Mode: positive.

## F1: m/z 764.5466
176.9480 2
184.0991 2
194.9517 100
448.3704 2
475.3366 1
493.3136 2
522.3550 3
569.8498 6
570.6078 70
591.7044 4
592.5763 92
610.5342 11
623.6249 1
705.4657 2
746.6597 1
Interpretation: Tentative composition C40H79NO10P+. This scan alone may not settle the call. Much of the strong signal is not assigned to this ion. Retention 16.2 min.

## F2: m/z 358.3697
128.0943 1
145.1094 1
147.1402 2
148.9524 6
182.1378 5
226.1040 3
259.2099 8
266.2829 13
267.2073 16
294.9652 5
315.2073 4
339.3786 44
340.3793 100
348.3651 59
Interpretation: Tentative composition C22H48NO2+. Much of the strong signal is not assigned to this ion. Retention 16.2 min.

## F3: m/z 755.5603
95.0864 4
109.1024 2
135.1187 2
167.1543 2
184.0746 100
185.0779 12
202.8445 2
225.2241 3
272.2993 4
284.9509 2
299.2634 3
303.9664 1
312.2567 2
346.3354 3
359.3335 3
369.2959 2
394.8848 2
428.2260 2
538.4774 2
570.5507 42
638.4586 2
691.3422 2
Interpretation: Tentative formulas, best first: C45H75N2O7+ (score 0.14, explains 66%). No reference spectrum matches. Retention 16.4 min.

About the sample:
Sample origin: Homo sapiens
Mass spectrometer: LTQ Orbitrap Velos
Study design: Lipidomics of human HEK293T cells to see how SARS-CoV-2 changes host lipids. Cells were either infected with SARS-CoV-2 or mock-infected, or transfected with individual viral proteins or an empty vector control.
Time: 48 h
Treatment: viral protein orf9b plasmid
Strain: HEK293T
Material: cells
Study: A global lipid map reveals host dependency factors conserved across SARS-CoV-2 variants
